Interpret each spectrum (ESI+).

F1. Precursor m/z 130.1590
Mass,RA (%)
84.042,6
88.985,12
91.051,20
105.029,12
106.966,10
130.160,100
Tentative composition C8H20N+. This scan alone may not settle the call. RT = 3.2 min

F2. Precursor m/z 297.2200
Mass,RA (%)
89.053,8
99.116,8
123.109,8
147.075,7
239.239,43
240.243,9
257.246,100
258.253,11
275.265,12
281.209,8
Fragments with one fitting formula: 99.116 C7H15+. Formula: undetermined. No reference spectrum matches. RT = 3.2 min

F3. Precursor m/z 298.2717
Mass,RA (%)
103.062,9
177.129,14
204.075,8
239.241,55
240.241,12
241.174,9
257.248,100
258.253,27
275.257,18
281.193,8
Tentative composition C18H36NO2+. RT = 3.4 min

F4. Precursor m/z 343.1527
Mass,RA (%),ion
105.037,8,
163.033,10,
163.075,100,C10H11O2+ (*CC(C)OC(=O)c1ccccc1)
213.056,9,C13H9O3+
223.086,8,
283.172,9,
285.277,11,
296.199,8,
341.277,8,
341.330,13,
[M+H]+ of C20H22O5, probably Di(propylene glycol) dibenzoate, CC(COCC(C)OC(=O)c1ccccc1)OC(=O)c1ccccc1. Estimated probability 0.83. RT = 3.5 min.
Candidates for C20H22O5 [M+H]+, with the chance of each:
  Di(propylene glycol) dibenzoate, CC(COCC(C)OC(=O)c1ccccc1)OC(=O)c1ccccc1 83%
  something else 17%

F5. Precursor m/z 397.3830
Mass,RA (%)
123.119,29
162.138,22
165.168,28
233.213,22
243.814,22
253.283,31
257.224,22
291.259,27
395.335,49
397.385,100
Formula: undetermined. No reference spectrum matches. RT = 3.8 min

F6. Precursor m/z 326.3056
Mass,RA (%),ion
111.088,6,
183.099,7,
237.222,5,C16H29O+ (loss of C4H11NO)
267.264,24,
268.277,8,
285.280,100,C18H37O2+ (loss of C2H3N)
286.278,12,
303.289,12,
304.282,7,
326.309,9,
Tentative composition C20H40NO2+. Estimated probability 0.85. RT = 3.8 min

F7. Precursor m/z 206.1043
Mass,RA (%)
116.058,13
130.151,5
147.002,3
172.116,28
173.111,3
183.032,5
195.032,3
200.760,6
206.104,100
The ion is C9H20NS2+. This scan alone may not settle the call. RT = 3.8 min

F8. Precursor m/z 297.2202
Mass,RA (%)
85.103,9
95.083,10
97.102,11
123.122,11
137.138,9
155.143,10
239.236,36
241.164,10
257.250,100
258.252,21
Fragments with one fitting formula: 97.102 C7H13+, 85.103 C6H13+. Formula: undetermined. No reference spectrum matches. RT = 3.8 min

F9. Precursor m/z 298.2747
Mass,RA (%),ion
95.083,15,
97.099,10,C7H13+
117.092,9,C6H13O2+
123.114,11,
239.240,63,
240.229,10,C15H30NO+ (loss of C3H6O)
241.163,14,
257.247,100,C16H33O2+ (loss of C2H3N)
258.244,36,C15H32NO2+ (loss of C3H4)
275.265,24,
Tentative composition C18H36NO2+. Estimated probability 0.85. RT = 3.9 min

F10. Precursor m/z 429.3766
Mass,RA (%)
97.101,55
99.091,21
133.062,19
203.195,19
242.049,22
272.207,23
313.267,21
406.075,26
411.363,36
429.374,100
Losses from the precursor: H2O to 411.363. Fragments with one fitting formula: 99.091 C5H11N2+, 97.101 C7H13+. Formula: undetermined. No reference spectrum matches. RT = 3.9 min

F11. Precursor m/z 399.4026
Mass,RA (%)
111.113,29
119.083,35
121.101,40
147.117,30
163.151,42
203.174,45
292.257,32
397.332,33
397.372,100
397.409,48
Formula: undetermined. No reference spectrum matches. RT = 4.0 min

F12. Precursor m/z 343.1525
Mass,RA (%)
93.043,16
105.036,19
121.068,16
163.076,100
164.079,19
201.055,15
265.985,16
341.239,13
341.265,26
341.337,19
Likely Di(propylene glycol) dibenzoate, CC(COCC(C)OC(=O)c1ccccc1)OC(=O)c1ccccc1 or a close isomer (C20H22O5, [M+H]+). Some main peaks are unassigned, so the spectrum may be mixed. RT = 4.1 min

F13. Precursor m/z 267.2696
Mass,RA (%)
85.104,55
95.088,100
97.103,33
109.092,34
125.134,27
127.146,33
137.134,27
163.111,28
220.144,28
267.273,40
Fragments with one fitting formula: 137.134 C10H17+. Formula: undetermined. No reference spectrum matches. RT = 4.3 min

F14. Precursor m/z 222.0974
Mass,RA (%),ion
95.086,27,C7H11+
109.100,30,C8H13+
116.053,73,C5H10NS+
172.091,28,
172.114,66,C9H18NS+ (loss of H2OS)
190.993,37,
207.009,34,
209.011,35,
216.969,29,
222.099,100,C9H20NOS2+ (precursor)
Tentative composition C9H20NOS2+. This spectrum alone may not be enough to confirm it. Estimated probability 0.53. RT = 4.4 min.
Candidates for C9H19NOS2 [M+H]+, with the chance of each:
  hydroxy N,N-dibutylcarbamodithioate, CCCCN(CCCC)C(=S)SO 26%
  something else 74%

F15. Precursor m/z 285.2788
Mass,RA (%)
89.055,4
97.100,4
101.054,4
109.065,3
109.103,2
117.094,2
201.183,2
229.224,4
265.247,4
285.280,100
Tentative composition C18H37O2+. RT = 4.6 min

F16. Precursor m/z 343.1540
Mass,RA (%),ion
105.032,18,C7H5O+
106.083,8,
163.076,100,C10H11O2+
164.080,14,
197.961,9,
203.103,9,
235.073,9,
240.242,10,
341.263,22,
341.343,11,
Likely Di(propylene glycol) dibenzoate, CC(COCC(C)OC(=O)c1ccccc1)OC(=O)c1ccccc1 or a close isomer (C20H22O5, [M+H]+). Estimated probability 0.74. RT = 4.6 min.
Candidates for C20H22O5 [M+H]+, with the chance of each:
  Di(propylene glycol) dibenzoate, CC(COCC(C)OC(=O)c1ccccc1)OC(=O)c1ccccc1 43%
  2-(2-benzoyloxypropoxy)propyl benzoate, CC(COC(=O)c1ccccc1)OCC(C)OC(=O)c1ccccc1 4%
  something else 53%

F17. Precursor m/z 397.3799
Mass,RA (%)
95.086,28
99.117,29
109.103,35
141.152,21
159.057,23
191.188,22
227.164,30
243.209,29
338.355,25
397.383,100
Fragments with one fitting formula: 109.103 C8H13+, 99.117 C7H15+. Formula: undetermined. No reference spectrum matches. RT = 4.7 min

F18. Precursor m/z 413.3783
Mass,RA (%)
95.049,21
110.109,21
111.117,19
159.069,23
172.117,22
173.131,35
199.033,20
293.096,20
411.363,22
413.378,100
Fragments with one fitting formula: 111.117 C8H15+. Formula: undetermined. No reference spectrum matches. RT = 4.7 min

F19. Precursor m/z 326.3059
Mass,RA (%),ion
91.055,6,C7H7+
121.095,6,
125.101,8,
195.173,7,C13H23O+
249.254,6,
267.273,49,
284.268,10,
285.279,100,C18H37O2+ (loss of C2H3N)
286.279,19,
303.289,13,
Tentative composition C20H40NO2+. Estimated probability 0.85. RT = 4.9 min

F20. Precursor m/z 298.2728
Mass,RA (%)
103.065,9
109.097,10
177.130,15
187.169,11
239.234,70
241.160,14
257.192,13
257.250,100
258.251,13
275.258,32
Tentative composition C18H36NO2+. RT = 5.0 min

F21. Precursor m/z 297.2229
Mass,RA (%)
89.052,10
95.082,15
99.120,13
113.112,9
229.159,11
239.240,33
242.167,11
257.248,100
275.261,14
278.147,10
Losses from the precursor: C5H8 to 229.159. Formula: undetermined. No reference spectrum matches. RT = 5.0 min

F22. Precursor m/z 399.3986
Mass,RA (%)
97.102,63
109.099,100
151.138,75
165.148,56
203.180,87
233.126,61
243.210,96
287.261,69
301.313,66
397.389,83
Fragments with one fitting formula: 97.102 C7H13+. Formula: undetermined. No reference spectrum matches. RT = 5.0 min

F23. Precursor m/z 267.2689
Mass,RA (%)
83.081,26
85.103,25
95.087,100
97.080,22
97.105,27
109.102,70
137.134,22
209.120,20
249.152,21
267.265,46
Tentative composition C18H35O+. RT = 5.4 min

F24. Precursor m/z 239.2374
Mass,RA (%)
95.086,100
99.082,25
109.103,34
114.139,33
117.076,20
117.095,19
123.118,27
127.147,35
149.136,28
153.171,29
Tentative composition C16H31O+. RT = 5.5 min

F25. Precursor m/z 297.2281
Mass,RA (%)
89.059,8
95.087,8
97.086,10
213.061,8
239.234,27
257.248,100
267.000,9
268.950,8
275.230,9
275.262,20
Fragments with one fitting formula: 95.087 C7H11+, 89.059 C4H9O2+. Formula: undetermined. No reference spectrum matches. RT = 5.6 min

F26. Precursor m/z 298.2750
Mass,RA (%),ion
82.078,13,
149.140,12,
173.162,17,
177.123,17,
239.239,43,C16H31O+ (loss of C2H5NO)
241.145,12,
257.247,100,C16H33O2+ (loss of C2H3N)
258.241,14,C15H32NO2+ (loss of C3H4)
259.258,12,
275.260,15,
Tentative composition C18H36NO2+. Estimated probability 0.85. RT = 5.6 min

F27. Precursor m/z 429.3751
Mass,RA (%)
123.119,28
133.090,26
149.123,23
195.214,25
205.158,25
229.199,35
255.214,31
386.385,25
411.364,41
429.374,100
Tentative composition C29H49O2+. This spectrum alone may not be enough to confirm it. Some main peaks are unassigned, so the spectrum may be mixed. RT = 5.7 min

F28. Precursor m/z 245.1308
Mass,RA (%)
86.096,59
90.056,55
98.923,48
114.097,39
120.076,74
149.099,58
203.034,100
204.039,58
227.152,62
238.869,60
Fragments with one fitting formula: 90.056 C3H8NO2+, 86.096 C5H12N+. Commonly read as 86.096 (leucine or isoleucine immonium), though other structures fit. Formula: undetermined. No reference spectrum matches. RT = 5.7 min

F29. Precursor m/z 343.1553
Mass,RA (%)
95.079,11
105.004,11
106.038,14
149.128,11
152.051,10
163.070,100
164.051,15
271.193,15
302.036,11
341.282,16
Tentative composition C20H23O5+. This scan alone may not settle the call. Some main peaks are unassigned, so the spectrum may be mixed. RT = 5.8 min

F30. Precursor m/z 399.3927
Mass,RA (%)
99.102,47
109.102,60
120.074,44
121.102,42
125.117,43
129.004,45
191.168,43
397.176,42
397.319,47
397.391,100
Fragments with one fitting formula: 121.102 C9H13+, 109.102 C8H13+. Formula: undetermined. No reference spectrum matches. RT = 5.8 min

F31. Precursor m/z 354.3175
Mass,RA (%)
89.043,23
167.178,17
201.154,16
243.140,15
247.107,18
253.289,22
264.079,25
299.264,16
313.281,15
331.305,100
Fragments with one fitting formula: 167.178 C12H23+. Formula: undetermined. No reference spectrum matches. RT = 5.9 min

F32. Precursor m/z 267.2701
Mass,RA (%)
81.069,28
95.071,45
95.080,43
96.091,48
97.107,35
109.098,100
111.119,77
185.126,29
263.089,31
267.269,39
Tentative composition C18H35O+. This ion alone may not settle the call. Some main peaks are unassigned, so the spectrum may be mixed. RT = 6.0 min

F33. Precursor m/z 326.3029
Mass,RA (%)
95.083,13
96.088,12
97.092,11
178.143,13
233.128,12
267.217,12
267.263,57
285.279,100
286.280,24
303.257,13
Tentative composition C20H40NO2+. Some main peaks are unassigned, so the spectrum may be mixed. RT = 6.1 min

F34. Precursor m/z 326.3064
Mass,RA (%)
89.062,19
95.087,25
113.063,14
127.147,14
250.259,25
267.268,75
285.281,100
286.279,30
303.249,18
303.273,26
Tentative composition C20H40NO2+. Some main peaks are unassigned, so the spectrum may be mixed. RT = 6.1 min

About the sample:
Acquired on: maXis
Study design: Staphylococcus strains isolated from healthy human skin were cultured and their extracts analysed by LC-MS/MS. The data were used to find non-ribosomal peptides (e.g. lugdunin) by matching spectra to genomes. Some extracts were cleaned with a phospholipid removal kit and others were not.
Sample metadata: run type: blank
Dataset: Staphylococcus healthy skin isolates
